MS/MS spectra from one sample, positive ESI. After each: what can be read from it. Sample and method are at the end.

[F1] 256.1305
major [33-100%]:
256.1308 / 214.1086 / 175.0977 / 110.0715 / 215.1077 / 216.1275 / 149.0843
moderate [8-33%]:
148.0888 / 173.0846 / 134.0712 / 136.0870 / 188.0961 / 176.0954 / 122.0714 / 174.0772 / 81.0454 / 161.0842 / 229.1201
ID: Losses from the precursor: HCN to 229.1201. Small ions: 136.0870 C7H10N3+, 134.0712 C7H8N3+, 122.0714 C6H8N3+, 110.0715 C5H8N3+, 81.0454 C4H5N2+. Elutes at 9.8 min.

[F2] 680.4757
major [33-100%]:
495.2656 [C30H40O4P+] / 439.2030 [C26H32O4P+] / 551.3282 [C34H48O4P+] / 607.3908 [C38H56O4P+ (C4H11N lost)] / 496.2690
moderate [8-33%]:
383.1404 / 663.4530 / 552.3315 / 608.3940 / 440.2063 / 664.4566 / 327.0775
minor [0-8%]:
384.1438
ID: [M+NH4]+ of C42H63O4P, probably Tris(2,4-di-tert-butylphenyl)phosphate, CC(C)(C)c1ccc(OP(=O)(Oc2ccc(C(C)(C)C)cc2C(C)(C)C)Oc2ccc(C(C)(C)C)cc2C(C)(C)C)c(C(C)(C)C)c1. Elutes at 9.5 min.
Possible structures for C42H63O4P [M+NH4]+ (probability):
- Tris(2,4-di-tert-butylphenyl)phosphate, CC(C)(C)c1ccc(OP(=O)(Oc2ccc(C(C)(C)C)cc2C(C)(C)C)Oc2ccc(C(C)(C)C)cc2C(C)(C)C)c(C(C)(C)C)c1, p=86%
- not listed, p=14%

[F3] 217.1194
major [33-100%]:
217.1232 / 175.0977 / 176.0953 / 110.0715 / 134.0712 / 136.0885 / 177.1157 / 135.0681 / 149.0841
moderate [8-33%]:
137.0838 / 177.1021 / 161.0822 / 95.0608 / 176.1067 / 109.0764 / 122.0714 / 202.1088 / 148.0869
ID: Small ions: 148.0869 C8H10N3+, 134.0712 C7H8N3+, 122.0714 C6H8N3+, 110.0715 C5H8N3+, 109.0764 C6H9N2+, 95.0608 C5H7N2+. Elutes at 9.9 min.

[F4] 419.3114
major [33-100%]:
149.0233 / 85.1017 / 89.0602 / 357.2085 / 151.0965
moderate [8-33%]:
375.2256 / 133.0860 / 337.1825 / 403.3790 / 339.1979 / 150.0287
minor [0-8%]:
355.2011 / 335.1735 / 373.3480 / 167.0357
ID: Small ions: 89.0602 C4H9O2+, 85.1017 C6H13+. Elutes at 9.5 min.

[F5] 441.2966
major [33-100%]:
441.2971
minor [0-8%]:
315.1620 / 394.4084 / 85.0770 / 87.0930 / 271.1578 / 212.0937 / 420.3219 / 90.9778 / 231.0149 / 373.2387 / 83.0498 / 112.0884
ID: Ion formula C26H42NaO4+; adduct and structure open. A better scan would help confirm this. Elutes at 9.4 min.

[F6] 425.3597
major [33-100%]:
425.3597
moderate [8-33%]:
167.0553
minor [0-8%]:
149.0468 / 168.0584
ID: Reads as siloxane background ion. Elutes at 9.4 min.

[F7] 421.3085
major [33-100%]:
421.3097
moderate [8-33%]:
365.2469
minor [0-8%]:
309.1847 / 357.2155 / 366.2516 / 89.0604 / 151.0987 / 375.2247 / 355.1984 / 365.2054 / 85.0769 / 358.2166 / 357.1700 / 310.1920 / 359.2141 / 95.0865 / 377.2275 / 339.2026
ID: Losses from the precursor: C4H8 to 365.2469. Small ions: 89.0604 C4H9O2+, 85.0769 C4H9N2+. Elutes at 9.8 min.

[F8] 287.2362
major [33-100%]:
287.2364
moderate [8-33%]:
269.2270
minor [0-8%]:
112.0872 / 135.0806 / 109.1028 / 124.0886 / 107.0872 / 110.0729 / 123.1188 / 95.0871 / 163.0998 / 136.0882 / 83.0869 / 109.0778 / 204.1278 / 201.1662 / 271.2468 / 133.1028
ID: Ion formula C20H31O+; adduct and structure open. Elutes at 9.8 min.

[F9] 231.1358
major [33-100%]:
231.1365 [C11H15N6+ precursor] / 190.1116 / 149.0842 / 110.0716 [C5H8N3+] / 148.0887 / 151.0977 [C7H11N4+ (C4H4N2 lost)] / 189.1135 [C10H13N4+ (CH2N2 lost)] / 122.0715 [C6H8N3+]
moderate [8-33%]:
112.0872 [C5H10N3+] / 163.1000 / 124.0870 [C6H10N3+] / 136.0869 [C7H10N3+ (C4H5N3 lost)] / 97.0765 [C5H9N2+] / 214.1089 [C11H12N5+ (NH3 lost)] / 175.0977 [C9H11N4+ (C2H4N2 lost)] / 137.0839 / 109.0764 [C6H9N2+] / 216.1242
ID: Ion formula C11H15N6+; adduct and structure open. This ion alone may not settle the call. Elutes at 9.8 min.

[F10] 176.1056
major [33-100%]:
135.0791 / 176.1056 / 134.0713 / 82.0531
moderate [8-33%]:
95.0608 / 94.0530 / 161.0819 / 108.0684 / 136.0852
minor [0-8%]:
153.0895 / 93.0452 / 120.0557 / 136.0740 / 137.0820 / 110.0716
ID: Small ions: 134.0713 C7H8N3+, 120.0557 C6H6N3+. Elutes at 9.6 min.

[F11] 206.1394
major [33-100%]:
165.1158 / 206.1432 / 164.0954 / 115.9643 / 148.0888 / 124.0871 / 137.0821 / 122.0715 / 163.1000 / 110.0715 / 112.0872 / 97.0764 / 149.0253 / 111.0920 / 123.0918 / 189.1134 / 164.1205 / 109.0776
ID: Losses from the precursor: NH3 to 189.1134. Small ions: 124.0871 C6H10N3+, 123.0918 C7H11N2+, 122.0715 C6H8N3+, 112.0872 C5H10N3+, 111.0920 C6H11N2+, 110.0715 C5H8N3+, 97.0764 C5H9N2+. Elutes at 9.4 min.

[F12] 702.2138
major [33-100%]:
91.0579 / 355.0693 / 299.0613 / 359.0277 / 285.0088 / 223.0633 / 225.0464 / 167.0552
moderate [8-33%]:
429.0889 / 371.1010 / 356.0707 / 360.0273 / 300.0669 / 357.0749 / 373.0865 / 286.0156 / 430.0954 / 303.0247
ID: Reads as siloxane background ion. Elutes at 9.4 min.

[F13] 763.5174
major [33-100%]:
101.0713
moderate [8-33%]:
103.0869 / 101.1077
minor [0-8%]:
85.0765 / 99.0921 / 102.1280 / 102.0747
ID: Small ions: 103.0869 C4H11N2O+, 101.1077 C5H13N2+, 101.0713 C4H9N2O+, 99.0921 C5H11N2+, 85.0765 C4H9N2+. Elutes at 9.6 min.

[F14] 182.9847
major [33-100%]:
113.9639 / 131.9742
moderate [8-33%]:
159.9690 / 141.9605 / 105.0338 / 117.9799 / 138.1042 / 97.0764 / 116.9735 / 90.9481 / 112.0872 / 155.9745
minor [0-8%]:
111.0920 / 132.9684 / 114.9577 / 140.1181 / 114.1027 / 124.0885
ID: Reads as inorganic or metal-containing ion. Elutes at 9.6 min.

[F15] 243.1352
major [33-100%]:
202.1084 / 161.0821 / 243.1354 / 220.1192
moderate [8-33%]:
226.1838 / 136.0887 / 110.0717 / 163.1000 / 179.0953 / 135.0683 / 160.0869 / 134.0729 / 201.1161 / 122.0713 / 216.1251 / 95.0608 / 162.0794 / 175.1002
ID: Ion formula C12H15N6+; adduct and structure open. This ion alone may not settle the call. Elutes at 9.4 min.

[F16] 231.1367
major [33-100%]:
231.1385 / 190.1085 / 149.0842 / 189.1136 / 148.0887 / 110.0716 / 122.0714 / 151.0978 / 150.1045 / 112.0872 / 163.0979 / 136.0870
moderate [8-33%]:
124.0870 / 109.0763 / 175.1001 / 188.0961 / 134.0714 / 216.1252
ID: Small ions: 136.0870 C7H10N3+, 134.0714 C7H8N3+, 124.0870 C6H10N3+, 122.0714 C6H8N3+, 112.0872 C5H10N3+, 110.0716 C5H8N3+, 109.0763 C6H9N2+. Elutes at 9.4 min.

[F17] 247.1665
major [33-100%]:
124.0871 [C6H10N3+]
moderate [8-33%]:
161.0820 [C8H9N4+ (C4H10N2 lost)] / 179.0926 / 137.0821 [C6H9N4+] / 247.1671 [C12H19N6+ precursor] / 220.1190 / 125.0920
minor [0-8%]:
205.1232 / 148.0869 [C8H10N3+ (C4H9N3 lost)] / 110.0716 [C5H8N3+] / 112.0872 [C5H10N3+] / 136.0871 [C7H10N3+] / 189.1139 [C10H13N4+ (C2H6N2 lost)] / 165.1135 [C8H13N4+ (C4H6N2 lost)] / 206.1435 / 122.0717 [C6H8N3+] / 97.0776 / 202.1095 [C10H12N5+ (C2H7N lost)]
ID: Ion formula C12H19N6+; adduct and structure open. A better scan would help confirm this. Elutes at 9.6 min.

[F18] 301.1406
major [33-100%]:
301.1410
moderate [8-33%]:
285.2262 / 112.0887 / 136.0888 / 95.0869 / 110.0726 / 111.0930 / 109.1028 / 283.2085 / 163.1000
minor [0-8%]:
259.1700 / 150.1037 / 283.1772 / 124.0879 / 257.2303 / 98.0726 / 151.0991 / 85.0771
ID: Tentative composition C16H22NaO4+. A better scan would help confirm this. Elutes at 9.4 min.

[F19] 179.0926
major [33-100%]:
137.0821 [C6H9N4+ (C2H2O lost)]
moderate [8-33%]:
95.0608 [C5H7N2+ (C3H4N2O lost)] / 179.0927 [C8H11N4O+ precursor] / 138.1023 / 136.0869 [C7H10N3+ (HNCO lost)] / 110.0715 [C5H8N3+ (C3H3NO lost)] / 139.0976 / 97.0764 [C5H9N2+ (C3H2N2O lost)] / 112.0872 [C5H10N3+ (C3HNO lost)]
minor [0-8%]:
138.0860 / 122.0714 [C6H8N3+ (C2H3NO lost)] / 111.0918 [C6H11N2+ (C2N2O lost)] / 120.0558 [C6H6N3+ (C2H5NO lost)] / 96.0559 [C4H6N3+ (C4H5NO lost)] / 161.0819 [C8H9N4+ (H2O lost)] / 162.1024 / 109.0763 [C6H9N2+ (C2H2N2O lost)] / 137.1069
ID: C8H11N4O+; most likely C8H10N4O as [M+H]+. No structure assigned. Elutes at 9.6 min.

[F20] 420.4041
major [33-100%]:
89.0602 / 151.0964 [C6H15O4+] / 357.2082
moderate [8-33%]:
375.2174 / 133.0860 / 85.1017 [C6H13+] / 403.3778 / 337.1819 / 358.2112 / 355.1922 / 339.2039
minor [0-8%]:
335.1665 / 107.0707 [C4H11O3+] / 90.0645
ID: Tentative composition C24H54NO4+. This ion alone may not settle the call. Elutes at 9.4 min.

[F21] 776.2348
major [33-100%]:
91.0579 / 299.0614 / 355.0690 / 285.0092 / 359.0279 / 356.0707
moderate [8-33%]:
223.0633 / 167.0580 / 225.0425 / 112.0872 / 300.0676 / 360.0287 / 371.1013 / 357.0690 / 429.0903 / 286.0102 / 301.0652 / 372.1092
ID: Reads as siloxane background ion. Elutes at 9.8 min.

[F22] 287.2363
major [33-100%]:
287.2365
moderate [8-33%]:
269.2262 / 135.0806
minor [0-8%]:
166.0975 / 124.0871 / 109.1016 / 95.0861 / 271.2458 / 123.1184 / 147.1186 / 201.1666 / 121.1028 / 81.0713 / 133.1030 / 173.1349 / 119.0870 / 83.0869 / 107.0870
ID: Ion formula C20H31O+; adduct and structure open. A better scan would help confirm this. Elutes at 9.4 min.

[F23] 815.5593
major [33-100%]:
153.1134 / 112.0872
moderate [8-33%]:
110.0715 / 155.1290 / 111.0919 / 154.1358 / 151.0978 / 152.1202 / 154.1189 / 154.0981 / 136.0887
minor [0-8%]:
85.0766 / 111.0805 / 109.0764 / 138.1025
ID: Small ions: 155.1290 C7H15N4+, 154.0981 C7H12N3O+, 153.1134 C7H13N4+, 112.0872 C5H10N3+, 111.0919 C6H11N2+, 110.0715 C5H8N3+, 109.0764 C6H9N2+, 85.0766 C4H9N2+. Elutes at 9.6 min.

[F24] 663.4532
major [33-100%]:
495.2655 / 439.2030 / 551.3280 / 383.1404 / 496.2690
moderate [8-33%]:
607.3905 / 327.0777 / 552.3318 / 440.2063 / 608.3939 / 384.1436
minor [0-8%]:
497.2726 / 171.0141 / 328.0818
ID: Ion formula C42H64O4P+; adduct and structure open. Elutes at 9.7 min.

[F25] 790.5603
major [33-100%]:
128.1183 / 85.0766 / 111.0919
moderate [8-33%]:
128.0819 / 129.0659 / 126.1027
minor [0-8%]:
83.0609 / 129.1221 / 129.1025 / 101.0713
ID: Small ions: 129.0659 C5H9N2O2+, 128.1183 C6H14N3+, 128.0819 C5H10N3O+, 126.1027 C6H12N3+, 111.0919 C6H11N2+, 85.0766 C4H9N2+, 83.0609 C4H7N2+. Elutes at 9.6 min.

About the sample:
Acquired on: Q Exactive
Study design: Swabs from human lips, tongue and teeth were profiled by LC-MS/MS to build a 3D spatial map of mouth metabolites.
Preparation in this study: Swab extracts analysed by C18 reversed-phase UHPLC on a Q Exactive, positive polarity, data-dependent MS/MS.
Method: C18 RP-UHPLC, Q Exactive, positive mode
Run type: standard
Project: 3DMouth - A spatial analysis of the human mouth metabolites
Keywords: Human, Swab, Mouth, Teeth
MassIVE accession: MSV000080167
